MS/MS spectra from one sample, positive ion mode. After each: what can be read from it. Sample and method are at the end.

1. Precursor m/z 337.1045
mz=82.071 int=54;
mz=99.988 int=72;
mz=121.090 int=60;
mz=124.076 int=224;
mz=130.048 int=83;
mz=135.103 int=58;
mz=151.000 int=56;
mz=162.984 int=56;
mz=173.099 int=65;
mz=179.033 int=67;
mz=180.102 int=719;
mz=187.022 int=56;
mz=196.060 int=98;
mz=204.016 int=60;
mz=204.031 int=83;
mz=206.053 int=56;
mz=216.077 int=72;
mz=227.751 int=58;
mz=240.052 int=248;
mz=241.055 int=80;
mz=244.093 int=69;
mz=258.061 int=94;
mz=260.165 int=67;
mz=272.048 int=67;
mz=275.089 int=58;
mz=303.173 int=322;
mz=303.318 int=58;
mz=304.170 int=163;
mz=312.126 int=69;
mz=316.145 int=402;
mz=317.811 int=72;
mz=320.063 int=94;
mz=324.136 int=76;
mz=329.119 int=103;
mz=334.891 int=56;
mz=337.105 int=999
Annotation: The ion is C18H18NaO5+. This ion alone may not settle the call. Much of the strong signal is not assigned to this ion. RT = 283 s

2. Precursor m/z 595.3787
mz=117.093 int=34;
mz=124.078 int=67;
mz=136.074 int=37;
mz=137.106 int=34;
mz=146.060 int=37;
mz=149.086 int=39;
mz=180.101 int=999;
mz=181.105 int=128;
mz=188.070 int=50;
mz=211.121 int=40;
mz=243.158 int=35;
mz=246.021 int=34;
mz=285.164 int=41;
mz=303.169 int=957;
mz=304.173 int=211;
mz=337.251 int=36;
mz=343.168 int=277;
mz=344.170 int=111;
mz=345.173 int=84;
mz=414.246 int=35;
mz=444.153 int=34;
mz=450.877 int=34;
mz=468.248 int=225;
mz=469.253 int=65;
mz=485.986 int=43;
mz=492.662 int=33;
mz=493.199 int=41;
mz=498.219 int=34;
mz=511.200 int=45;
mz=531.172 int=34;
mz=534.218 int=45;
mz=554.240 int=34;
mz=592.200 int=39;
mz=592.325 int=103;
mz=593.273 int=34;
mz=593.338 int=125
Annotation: Tentatively Trp-CA, CC(CCC(=O)NC(Cc1c[nH]c2ccccc12)C(=O)O)C1CCC2C3C(O)CC4CC(O)CCC4(C)C3CC(O)C12C (C35H50N2O6, [M+H]+). This scan alone may not settle the call. RT = 288 s.
Peak formulas, by exact mass: m/z 343.168 C19H23N2O4+ | m/z 303.169 C17H23N2O3+ | m/z 285.164 C22H21+ | m/z 188.070 C11H10NO2+ | m/z 180.101 C10H14NO2+
Structure candidates for C35H50N2O6 [M+H]+, most likely first: Trp-CA, CC(CCC(=O)NC(Cc1c[nH]c2ccccc12)C(=O)O)C1CCC2C3C(O)CC4CC(O)CCC4(C)C3CC(O)C12C: 0.54 | CC(CCC(=O)n1cc(CC(N)C(=O)O)c2ccccc21)C1CCC2C3C(O)CC4CC(O)CCC4(C)C3CC(O)C12C: 0.03 | other: 0.43

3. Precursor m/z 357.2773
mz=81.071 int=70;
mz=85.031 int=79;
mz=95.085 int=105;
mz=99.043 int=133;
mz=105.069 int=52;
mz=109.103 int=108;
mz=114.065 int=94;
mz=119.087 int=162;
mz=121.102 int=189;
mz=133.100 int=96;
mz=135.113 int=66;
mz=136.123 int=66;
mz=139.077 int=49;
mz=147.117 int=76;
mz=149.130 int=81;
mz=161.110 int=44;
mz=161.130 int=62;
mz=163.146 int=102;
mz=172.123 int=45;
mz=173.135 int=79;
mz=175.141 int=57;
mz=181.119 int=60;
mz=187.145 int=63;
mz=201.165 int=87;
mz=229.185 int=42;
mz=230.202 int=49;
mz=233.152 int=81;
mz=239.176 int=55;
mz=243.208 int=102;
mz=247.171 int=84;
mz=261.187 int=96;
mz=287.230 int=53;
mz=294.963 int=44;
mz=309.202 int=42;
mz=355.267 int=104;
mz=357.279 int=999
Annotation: Best ion formula, uncertain: C24H37O2+. RT = 294 s

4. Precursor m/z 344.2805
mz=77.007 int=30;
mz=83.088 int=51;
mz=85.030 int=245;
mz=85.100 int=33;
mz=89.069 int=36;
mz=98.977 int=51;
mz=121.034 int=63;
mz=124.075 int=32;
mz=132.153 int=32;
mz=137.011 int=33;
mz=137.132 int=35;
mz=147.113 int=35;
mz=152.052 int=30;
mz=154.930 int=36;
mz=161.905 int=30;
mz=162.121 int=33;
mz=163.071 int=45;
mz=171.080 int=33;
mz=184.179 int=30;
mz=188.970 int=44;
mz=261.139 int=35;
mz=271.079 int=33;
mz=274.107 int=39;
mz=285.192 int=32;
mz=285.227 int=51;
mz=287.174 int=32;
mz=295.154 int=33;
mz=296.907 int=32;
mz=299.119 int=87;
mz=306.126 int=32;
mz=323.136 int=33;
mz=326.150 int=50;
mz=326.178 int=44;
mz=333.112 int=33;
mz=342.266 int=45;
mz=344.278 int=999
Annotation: Best ion formula, uncertain: C19H38NO4+. RT = 298 s

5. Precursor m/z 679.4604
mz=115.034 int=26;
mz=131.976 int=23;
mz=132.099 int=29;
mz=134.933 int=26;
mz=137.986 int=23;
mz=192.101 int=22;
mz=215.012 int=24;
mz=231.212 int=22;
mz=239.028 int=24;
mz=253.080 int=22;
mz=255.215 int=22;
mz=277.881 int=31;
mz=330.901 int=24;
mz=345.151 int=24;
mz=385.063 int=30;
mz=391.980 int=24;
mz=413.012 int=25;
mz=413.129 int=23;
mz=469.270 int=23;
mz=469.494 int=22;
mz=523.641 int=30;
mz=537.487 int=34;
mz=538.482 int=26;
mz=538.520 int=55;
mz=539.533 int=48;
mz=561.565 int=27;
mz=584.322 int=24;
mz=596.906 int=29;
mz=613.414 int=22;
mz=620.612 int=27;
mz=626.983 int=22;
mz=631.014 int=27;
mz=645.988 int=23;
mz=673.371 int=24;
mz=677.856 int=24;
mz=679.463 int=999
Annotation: Best ion formula, uncertain: C33H68NaO12+. This ion alone may not settle the call. RT = 308 s

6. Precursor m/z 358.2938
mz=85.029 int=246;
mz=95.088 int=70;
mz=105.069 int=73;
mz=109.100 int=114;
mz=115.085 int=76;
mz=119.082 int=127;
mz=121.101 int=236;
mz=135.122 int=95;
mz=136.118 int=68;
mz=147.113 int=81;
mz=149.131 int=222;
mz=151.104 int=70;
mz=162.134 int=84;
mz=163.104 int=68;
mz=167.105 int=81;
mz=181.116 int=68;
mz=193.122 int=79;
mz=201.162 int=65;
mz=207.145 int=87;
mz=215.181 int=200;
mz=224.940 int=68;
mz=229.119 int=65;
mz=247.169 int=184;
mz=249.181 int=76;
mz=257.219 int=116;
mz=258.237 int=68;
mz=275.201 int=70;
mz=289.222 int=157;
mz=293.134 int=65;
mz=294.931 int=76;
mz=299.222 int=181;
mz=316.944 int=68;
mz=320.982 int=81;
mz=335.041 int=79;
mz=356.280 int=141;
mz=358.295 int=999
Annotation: Best ion formula, uncertain: C20H40NO4+. This scan alone may not settle the call. RT = 309 s

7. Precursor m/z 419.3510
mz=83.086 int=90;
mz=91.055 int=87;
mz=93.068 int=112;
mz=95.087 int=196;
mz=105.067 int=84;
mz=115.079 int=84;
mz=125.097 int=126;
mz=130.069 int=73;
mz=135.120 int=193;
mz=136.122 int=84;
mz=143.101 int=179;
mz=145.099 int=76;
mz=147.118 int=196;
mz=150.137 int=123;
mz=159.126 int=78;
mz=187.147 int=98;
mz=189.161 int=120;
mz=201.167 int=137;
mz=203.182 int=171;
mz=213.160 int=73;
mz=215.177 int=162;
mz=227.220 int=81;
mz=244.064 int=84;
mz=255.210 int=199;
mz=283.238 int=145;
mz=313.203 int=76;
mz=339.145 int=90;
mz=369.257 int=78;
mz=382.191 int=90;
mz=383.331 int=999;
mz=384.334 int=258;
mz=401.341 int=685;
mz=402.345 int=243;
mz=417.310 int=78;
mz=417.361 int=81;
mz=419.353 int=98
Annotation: The ion is C27H47O3+. RT = 310 s

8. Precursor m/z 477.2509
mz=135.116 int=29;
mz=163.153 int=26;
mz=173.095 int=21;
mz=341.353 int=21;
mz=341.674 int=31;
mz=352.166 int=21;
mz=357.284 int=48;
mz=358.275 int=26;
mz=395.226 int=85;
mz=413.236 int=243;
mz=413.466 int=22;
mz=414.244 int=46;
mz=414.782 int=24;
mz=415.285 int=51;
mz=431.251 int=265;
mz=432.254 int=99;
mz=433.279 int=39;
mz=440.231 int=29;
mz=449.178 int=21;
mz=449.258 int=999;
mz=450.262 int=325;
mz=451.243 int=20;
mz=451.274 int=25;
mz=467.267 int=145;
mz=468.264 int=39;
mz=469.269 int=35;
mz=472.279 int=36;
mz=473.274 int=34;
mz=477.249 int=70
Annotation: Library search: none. No formula scored well. Neutral losses: CO to 449.258, CH2O2 + H2O to 413.236. RT = 310 s

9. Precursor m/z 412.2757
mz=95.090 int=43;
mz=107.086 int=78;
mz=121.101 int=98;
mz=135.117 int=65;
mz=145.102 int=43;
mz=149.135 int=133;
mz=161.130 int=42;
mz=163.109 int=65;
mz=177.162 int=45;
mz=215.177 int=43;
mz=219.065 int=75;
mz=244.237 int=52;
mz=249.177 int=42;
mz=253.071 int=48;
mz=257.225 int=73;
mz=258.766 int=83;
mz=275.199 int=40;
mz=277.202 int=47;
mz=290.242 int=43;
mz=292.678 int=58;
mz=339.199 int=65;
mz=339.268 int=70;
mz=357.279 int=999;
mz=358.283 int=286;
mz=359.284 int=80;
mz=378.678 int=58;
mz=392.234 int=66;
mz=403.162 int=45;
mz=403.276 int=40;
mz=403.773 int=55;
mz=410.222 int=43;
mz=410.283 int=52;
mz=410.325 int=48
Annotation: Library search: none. No formula scored well. Low-mass fragments fit 135.117 C10H15+, 107.086 C8H11+. RT = 314 s

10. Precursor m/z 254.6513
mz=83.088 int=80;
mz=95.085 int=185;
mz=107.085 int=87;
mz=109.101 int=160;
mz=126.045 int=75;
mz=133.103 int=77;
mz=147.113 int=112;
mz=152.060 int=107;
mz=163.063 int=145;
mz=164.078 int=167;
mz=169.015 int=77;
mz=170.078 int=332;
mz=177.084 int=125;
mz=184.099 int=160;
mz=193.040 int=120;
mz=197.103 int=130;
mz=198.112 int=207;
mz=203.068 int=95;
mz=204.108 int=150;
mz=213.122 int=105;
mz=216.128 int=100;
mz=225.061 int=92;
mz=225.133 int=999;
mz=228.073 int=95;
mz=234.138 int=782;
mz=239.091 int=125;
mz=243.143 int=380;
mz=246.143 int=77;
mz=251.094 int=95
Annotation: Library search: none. No formula scored well. RT = 315 s

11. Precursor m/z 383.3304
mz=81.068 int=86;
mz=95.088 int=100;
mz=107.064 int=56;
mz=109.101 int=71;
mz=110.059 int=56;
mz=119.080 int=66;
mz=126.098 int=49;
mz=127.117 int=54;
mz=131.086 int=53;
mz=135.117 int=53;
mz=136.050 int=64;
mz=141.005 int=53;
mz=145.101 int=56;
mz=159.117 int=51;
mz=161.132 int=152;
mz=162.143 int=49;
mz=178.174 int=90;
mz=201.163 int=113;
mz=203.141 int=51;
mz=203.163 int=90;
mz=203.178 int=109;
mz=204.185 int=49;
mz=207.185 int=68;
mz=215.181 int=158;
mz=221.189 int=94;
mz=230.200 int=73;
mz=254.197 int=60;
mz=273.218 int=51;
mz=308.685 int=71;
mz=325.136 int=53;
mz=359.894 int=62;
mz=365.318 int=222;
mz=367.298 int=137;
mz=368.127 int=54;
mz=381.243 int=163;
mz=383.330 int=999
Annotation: Best ion formula, uncertain: C27H43O+. RT = 319 s

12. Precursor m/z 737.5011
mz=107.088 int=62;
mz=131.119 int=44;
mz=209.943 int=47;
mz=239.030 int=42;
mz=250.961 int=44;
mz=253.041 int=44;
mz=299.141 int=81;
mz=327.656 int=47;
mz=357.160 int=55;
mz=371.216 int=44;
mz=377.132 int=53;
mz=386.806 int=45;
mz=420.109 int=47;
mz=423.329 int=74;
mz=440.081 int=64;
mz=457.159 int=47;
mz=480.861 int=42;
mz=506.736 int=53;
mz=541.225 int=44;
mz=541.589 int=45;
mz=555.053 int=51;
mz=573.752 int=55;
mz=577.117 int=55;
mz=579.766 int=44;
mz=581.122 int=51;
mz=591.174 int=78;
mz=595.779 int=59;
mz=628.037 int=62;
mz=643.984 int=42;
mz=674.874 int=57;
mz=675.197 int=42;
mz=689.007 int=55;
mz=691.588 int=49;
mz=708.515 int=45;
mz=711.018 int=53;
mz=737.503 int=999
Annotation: Best ion formula, uncertain: C36H74NaO13+. This ion alone may not settle the call. RT = 323 s

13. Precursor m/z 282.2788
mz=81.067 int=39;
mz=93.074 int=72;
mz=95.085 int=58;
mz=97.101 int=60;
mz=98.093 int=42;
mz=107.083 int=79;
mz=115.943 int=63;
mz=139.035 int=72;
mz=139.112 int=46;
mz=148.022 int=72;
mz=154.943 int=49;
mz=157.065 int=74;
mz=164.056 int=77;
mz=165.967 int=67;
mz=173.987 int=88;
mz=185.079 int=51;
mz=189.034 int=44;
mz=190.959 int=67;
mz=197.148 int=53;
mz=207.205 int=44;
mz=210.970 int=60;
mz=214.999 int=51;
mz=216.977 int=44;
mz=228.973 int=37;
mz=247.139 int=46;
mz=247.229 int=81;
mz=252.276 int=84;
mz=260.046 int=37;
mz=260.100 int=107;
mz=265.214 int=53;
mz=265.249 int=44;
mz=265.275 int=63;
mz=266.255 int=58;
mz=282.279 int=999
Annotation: Best ion formula, uncertain: C18H36NO+. RT = 325 s

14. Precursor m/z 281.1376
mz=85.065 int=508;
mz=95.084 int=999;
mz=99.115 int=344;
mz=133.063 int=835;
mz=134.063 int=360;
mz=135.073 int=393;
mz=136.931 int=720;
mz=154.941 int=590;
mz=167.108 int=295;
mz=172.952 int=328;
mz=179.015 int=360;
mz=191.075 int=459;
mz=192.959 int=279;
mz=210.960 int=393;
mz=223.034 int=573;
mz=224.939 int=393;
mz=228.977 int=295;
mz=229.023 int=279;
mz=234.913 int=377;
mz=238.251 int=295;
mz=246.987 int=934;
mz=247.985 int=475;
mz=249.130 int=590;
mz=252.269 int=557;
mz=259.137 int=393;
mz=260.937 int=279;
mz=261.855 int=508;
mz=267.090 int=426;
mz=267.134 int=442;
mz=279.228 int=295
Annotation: Best ion formula, uncertain: C15H21O5+. This scan alone may not settle the call. Much of the strong signal is not assigned to this ion. RT = 333 s

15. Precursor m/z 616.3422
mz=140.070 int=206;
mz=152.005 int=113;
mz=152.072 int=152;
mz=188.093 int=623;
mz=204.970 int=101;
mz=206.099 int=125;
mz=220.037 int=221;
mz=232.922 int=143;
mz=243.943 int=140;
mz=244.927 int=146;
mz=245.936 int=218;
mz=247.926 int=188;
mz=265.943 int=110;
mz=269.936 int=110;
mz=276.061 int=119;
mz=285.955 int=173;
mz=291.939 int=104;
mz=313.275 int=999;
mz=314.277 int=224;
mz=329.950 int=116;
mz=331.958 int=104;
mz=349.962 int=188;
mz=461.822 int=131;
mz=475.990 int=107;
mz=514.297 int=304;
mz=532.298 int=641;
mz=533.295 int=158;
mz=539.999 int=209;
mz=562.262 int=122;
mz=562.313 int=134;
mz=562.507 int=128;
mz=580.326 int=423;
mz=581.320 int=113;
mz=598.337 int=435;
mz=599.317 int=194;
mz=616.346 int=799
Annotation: C27H55NO12P+; most likely C27H54NO12P as [M+H]+. No structure assigned. This scan alone may not settle the call. RT = 339 s.
Peak formulas, by exact mass: m/z 616.346 C27H55NO12P+ precursor | m/z 599.317 C27H52O12P+ (NH3 lost) | m/z 598.337 C27H53NO11P+ (H2O lost) | m/z 580.326 C27H51NO10P+ (2 H2O lost) | m/z 562.313 C27H49NO9P+ (3 H2O lost) | m/z 313.275 C19H37O3+ | m/z 276.061 C10H15NO6P+ | m/z 220.037 C7H11NO5P+ | m/z 188.093 C8H14NO4+ | m/z 152.072 C8H10NO2+ | m/z 140.070 C7H10NO2+
Structure candidates for C27H54NO12P [M+H]+, most likely first: CCCCCCCCCCCCCCCC(=O)OCC(O)COP(=O)(O)OCCNCC1(O)OCC(O)C(O)C1O: 0.27 | CCCCCCCCCCCCCCCC(=O)OC(CO)COP(=O)(O)OCCNCC1(O)OCC(O)C(O)C1O: 0.17 | other: 0.56

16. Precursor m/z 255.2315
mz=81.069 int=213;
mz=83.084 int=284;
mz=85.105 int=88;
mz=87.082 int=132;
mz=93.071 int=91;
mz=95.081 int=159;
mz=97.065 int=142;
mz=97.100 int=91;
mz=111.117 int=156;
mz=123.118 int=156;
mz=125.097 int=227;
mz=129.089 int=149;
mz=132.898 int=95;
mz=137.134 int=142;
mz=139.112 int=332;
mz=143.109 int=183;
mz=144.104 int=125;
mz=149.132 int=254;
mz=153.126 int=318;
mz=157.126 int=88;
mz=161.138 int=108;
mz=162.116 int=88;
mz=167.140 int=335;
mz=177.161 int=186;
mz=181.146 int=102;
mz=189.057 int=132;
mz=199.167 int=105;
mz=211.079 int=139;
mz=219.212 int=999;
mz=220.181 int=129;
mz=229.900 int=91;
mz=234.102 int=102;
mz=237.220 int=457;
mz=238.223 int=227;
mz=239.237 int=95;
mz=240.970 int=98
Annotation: The ion is C16H31O2+. Much of the strong signal is not assigned to this ion. RT = 340 s

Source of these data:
Organism or sample type: Homo sapiens
MS platform: impact
Method: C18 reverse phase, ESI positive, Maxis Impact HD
Material: feces
Clinical group: healthy
Time: day 24
Extract: ethanol-water (9:1)
Project: Malawi Legume Study
